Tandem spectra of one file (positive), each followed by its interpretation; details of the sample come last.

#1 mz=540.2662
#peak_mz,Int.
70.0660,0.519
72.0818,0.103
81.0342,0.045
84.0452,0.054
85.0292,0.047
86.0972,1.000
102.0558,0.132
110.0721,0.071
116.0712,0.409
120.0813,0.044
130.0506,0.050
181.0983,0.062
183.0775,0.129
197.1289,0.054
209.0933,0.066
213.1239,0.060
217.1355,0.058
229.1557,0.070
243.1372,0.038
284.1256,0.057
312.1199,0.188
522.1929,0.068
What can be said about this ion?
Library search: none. Formula: undetermined. By mass alone: 130.0506 C5H8NO3+, 116.0712 C5H10NO2+, 110.0721 C5H8N3+, 102.0558 C4H8NO2+, 86.0972 C5H12N+, 84.0452 C4H6NO+. Commonly read as 86.0972 (leucine or isoleucine immonium), though other structures fit. Elutes at 483 s.

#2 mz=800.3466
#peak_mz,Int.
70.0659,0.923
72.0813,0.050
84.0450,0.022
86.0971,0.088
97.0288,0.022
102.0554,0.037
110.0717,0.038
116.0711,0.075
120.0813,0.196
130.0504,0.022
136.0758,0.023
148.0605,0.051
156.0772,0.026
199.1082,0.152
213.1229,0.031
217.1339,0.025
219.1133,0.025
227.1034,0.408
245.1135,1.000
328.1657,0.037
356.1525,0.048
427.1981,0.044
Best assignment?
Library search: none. Formula: undetermined. By mass alone: 120.0813 C8H10N+, 116.0711 C5H10NO2+, 86.0971 C5H12N+, 72.0813 C4H10N+, 70.0659 C4H8N+. Commonly read as 120.0813 (phenylalanine immonium), 70.0659 (proline immonium), though other structures fit. Elutes at 483 s.

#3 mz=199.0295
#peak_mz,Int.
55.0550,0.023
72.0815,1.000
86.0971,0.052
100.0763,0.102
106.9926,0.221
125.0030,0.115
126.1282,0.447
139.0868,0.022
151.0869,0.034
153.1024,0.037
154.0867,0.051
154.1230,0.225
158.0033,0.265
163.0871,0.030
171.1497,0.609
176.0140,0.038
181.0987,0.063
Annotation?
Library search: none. Formula: undetermined. Elutes at 483 s.

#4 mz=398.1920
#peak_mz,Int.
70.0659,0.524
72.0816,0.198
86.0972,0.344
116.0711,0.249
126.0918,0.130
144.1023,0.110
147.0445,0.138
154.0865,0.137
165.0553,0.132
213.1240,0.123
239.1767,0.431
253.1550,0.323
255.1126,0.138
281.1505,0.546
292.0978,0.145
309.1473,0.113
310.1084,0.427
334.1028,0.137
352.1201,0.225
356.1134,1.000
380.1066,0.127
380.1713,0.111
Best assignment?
Ion C18H28N3O7+, likely [M+H]+ of C18H27N3O7; structure open. A better scan would help confirm this. (p = 0.74). Elutes at 483 s.
Peaks: 281.1505: C14H21N2O4+; 253.1550: C13H21N2O3+; 239.1767: C13H23N2O2+; 213.1240: C10H17N2O3+; 165.0553: C9H9O3+; 154.0865: C8H12NO2+; 147.0445: C9H7O2+; 144.1023: C7H14NO2+; 126.0918: C7H12NO+; 116.0711: C5H10NO2+; 86.0972: C5H12N+; 72.0816: C4H10N+; 70.0659: C4H8N+

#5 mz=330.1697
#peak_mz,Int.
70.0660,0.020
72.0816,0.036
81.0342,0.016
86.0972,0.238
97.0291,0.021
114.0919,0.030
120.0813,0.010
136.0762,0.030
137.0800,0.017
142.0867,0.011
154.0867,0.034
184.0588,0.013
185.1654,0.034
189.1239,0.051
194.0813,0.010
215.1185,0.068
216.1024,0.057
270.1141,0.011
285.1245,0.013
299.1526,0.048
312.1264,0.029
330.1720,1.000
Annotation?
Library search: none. Candidate ion formulas, none certain: C19H24NO4+ (score 0.75, explains 60%). Under C19H24NO4+: assigned ions: 270.1141 C16H16NO3+, 216.1024 C13H14NO2+, 194.0813 C10H12NO3+, 154.0867 C8H12NO2+, 142.0867 C7H12NO2+, 136.0762 C8H10NO+, 120.0813 C8H10N+, 114.0919 C6H12NO+, 97.0291 C5H5O2+, 86.0972 C5H12N+, 81.0342 C5H5O+, 72.0816 C4H10N+, 70.0660 C4H8N+. Elutes at 483 s.

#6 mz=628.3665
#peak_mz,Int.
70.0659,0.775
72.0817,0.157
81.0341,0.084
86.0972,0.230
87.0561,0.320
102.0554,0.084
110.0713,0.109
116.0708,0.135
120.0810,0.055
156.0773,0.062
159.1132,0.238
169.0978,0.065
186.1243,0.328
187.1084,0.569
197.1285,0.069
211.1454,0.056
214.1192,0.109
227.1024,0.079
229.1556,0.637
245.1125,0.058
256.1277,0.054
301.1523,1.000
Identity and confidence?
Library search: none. Formula: undetermined. By mass alone: 169.0978 C8H13N2O2+, 159.1132 C7H15N2O2+, 156.0773 C6H10N3O2+, 120.0810 C8H10N+, 116.0708 C5H10NO2+, 110.0713 C5H8N3+, 102.0554 C4H8NO2+, 87.0561 C3H7N2O+, 86.0972 C5H12N+, 81.0341 C5H5O+, 70.0659 C4H8N+. Commonly read as 86.0972 (leucine or isoleucine immonium), 70.0659 (proline immonium), though other structures fit. Elutes at 483 s.

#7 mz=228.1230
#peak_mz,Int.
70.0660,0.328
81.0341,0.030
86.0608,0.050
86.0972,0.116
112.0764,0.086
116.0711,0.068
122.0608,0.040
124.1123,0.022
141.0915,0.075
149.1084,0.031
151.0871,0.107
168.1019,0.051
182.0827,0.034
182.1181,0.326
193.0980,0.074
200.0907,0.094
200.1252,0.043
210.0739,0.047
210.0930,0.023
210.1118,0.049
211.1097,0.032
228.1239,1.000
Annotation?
Ion C11H18NO4+, likely [M+H]+ of C11H17NO4; structure open. Class: Carboxylic acids and derivatives. (p = 0.86). Elutes at 483 s.
Peaks: 228.1239: C11H18NO4+ precursor; 182.1181: C10H16NO2+; 182.0827: C9H12NO3+; 168.1019: C9H14NO2+; 141.0915: C8H13O2+; 124.1123: C8H14N+; 122.0608: C7H8NO+; 116.0711: C5H10NO2+; 112.0764: C6H10NO+; 86.0972: C5H12N+; 86.0608: C4H8NO+; 81.0341: C5H5O+; 70.0660: C4H8N+

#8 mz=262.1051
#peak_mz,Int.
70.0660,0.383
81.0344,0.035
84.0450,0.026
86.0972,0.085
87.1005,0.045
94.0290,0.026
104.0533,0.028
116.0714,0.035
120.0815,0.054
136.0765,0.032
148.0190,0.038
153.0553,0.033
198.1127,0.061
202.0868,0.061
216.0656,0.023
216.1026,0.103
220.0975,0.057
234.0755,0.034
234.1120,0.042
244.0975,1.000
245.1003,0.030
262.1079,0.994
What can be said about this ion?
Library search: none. Formula: undetermined. By mass alone: 120.0815 C8H10N+, 86.0972 C5H12N+, 70.0660 C4H8N+. Commonly read as 70.0660 (proline immonium), though other structures fit. Elutes at 483 s.

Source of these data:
Source given for the study: cereal vinegar sediment (food)
Mass spectrometer: Q Exactive HF-X
Preparation in this study: 100 mg sediment extracted with 80% methanol containing 2-chlorophenylalanine, bead grinding, ultrasonication, centrifugation, 0.22 um filtration. Vanquish UHPLC, HSS T3 column, Q Exactive HF-X, positive mode, DDA HCD.
Extract: 80% methanol
Material: cereal vinegar sediment
Method: positive mode, HSS T3, Q Exactive HF-X
Project: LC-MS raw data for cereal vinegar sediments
Tags: cereal vinegar sediment, LC-MS
